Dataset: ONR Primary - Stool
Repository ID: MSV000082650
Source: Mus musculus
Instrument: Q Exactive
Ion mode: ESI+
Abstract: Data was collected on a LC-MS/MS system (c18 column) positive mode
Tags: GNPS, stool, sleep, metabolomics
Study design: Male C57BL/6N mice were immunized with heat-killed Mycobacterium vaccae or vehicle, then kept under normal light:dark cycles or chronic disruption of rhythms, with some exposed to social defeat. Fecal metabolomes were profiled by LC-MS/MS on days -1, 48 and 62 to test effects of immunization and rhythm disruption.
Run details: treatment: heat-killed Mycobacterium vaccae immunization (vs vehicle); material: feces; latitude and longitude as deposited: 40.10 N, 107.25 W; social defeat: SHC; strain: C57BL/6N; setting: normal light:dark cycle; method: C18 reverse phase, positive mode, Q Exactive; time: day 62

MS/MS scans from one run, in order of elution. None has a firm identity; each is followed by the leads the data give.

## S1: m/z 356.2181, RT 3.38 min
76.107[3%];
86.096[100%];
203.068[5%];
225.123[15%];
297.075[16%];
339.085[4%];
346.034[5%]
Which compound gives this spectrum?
Main product ions: 225.123 C11H17N2O3+, 86.096 C5H12N+. Tentative composition C17H30N3O5+. Confidence 0.66.

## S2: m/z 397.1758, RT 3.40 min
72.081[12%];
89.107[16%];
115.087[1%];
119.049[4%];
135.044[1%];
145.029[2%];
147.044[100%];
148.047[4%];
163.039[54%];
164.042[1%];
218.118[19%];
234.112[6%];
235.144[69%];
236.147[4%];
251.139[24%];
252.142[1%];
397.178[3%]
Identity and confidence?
Peaks explained: 235.144 C13H19N2O2+, 163.039 C9H7O3+, 147.044 C9H7O2+. Likely O=C(C=Cc1ccc(O)cc1)NCCCCNC(=O)C=Cc1ccc(O)c(O)c1 (C22H24N2O5, [M+H]+). Class: Cinnamic acids and derivatives. Confidence 0.75.
Chance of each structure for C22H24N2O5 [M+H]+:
  O=C(C=Cc1ccc(O)cc1)NCCCCNC(=O)C=Cc1ccc(O)c(O)c1 75%
  something else 25%

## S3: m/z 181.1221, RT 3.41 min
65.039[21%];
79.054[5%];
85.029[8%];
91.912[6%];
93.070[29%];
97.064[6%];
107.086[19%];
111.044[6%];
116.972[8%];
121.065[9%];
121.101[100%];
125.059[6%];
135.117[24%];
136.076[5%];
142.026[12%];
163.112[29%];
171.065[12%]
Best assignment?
Neutral losses: H2O to 163.112, CH2O2 to 135.117, C2H4O2 to 121.101. Peaks explained: 163.112 C11H15O+, 121.101 C9H13+, 93.070 C7H9+. Ion C11H17O2+, likely [M+H]+ of C11H16O2; structure open. Confidence 0.84.

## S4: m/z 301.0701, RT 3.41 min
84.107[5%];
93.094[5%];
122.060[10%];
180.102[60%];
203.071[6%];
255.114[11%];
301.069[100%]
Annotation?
The ion is C16H13O6+. A better scan would help confirm this.

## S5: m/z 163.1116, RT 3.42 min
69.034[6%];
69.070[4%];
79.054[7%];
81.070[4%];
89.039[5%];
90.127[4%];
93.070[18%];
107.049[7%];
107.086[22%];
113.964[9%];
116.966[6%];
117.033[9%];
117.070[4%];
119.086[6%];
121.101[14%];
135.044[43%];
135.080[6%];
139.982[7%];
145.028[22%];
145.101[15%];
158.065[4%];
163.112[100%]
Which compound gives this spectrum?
Neutral losses: H2O to 145.101, C2H4 to 135.080, C2H2O to 121.101, C4H8 to 107.049. Assigned ions: 107.086 C8H11+, 93.070 C7H9+. The ion is C11H15O+. Confidence 0.97.
Chance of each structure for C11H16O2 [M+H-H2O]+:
  Dihydroactinidiolide, CC1(C)CCCC2(C)OC(=O)C=C12 30%
  something else 70%

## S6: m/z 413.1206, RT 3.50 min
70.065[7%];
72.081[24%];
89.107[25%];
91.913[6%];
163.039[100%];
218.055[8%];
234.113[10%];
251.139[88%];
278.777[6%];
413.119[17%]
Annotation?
Tentative composition C20H22NaO8+. A better scan would help confirm this.

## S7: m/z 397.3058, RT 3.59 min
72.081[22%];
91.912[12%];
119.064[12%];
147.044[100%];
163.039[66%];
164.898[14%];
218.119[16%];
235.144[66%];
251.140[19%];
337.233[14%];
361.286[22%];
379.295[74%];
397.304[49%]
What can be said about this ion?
Neutral losses: H2O to 379.295, 2 H2O to 361.286. Main product ions: 379.295 C22H39N2O3+, 163.039 C9H7O3+, 147.044 C9H7O2+. Ion C22H41N2O4+, likely [M+H]+ of C22H40N2O4; structure open. Confidence 0.81.
Chance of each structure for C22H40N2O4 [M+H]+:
  CCCCCC(O)C=CC1C(O)CC(=O)C1CCCCC(=O)NCCCCN (in silico) 13%
  something else 87%

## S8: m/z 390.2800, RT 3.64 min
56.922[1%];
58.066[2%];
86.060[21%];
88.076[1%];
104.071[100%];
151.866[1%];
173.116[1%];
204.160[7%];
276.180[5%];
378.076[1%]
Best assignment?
By mass alone: 104.071 C4H10NO2+, 86.060 C4H8NO+.

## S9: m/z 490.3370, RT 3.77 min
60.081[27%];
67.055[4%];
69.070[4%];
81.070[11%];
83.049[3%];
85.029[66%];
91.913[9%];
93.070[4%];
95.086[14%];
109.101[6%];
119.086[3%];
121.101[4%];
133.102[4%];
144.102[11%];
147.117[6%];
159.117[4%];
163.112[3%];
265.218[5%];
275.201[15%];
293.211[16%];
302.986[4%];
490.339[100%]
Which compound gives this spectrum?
Assigned ions: 95.086 C7H11+, 85.029 C4H5O2+, 81.070 C6H9+, 60.081 C3H10N+. Tentatively the lipid CAR 18:1;O4 (C25H47NO8, [M+H]+). Confidence 0.85.

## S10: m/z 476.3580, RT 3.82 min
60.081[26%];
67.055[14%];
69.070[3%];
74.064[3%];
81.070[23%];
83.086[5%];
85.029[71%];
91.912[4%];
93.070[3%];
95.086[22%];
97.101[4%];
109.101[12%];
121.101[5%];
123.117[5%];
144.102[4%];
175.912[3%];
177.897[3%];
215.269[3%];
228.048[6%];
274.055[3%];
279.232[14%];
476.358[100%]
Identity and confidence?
Fragment formulas: 85.029 C4H5O2+, 81.070 C6H9+, 60.081 C3H10N+. Tentatively the lipid CAR 18:0;O3 (C25H49NO7, [M+H]+). Confidence 0.80.

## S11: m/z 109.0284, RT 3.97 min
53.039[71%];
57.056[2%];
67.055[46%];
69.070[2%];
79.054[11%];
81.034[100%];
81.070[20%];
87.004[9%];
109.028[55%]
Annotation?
Neutral losses: CO to 81.034. Peaks explained: 81.034 C5H5O+, 53.039 C4H5+. Tentatively 5-Hydroxymethyl-2-furancarboxaldehyde, O=Cc1ccc(CO)o1 or a related isomer (C6H6O3, [M+H-H2O]+). Confidence 0.53.
Chance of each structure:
  5-Hydroxymethyl-2-furancarboxaldehyde, O=Cc1ccc(CO)o1 as [M+H-H2O]+ 27%
  1,4-benzoquinone, O=C1C=CC(=O)C=C1 as [M+H]+ 4%
  something else 69%

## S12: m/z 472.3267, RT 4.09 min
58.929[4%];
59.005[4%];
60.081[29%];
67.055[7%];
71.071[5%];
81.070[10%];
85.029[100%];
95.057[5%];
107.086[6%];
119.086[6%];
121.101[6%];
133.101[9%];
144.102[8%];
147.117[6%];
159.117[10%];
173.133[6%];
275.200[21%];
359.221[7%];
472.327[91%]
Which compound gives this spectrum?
Assigned ions: 159.117 C12H15+, 144.102 C7H14NO2+, 133.101 C10H13+, 85.029 C4H5O2+, 81.070 C6H9+, 60.081 C3H10N+. Ion C25H46NO7+, likely [M+H]+ of C25H45NO7; structure open. Class: Fatty Acyls. Confidence 0.92.

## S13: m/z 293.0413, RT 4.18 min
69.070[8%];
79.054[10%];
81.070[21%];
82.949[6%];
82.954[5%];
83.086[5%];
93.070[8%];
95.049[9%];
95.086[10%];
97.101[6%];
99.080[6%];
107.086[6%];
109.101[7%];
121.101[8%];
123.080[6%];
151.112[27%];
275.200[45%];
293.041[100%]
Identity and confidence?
The ion is C15H10NaO5+. Another ion of the same compound would help confirm this.

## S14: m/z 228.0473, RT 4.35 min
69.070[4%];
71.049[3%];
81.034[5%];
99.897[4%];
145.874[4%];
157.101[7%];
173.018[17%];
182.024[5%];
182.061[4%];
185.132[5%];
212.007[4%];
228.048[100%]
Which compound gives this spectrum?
By mass alone: 71.049 C4H7O+.

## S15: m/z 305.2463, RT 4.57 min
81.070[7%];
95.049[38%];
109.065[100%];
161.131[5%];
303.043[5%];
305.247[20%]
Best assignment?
Fragment formulas: 109.065 C7H9O+, 95.049 C6H7O+. Tentative composition C20H33O2+. Confidence 0.54.
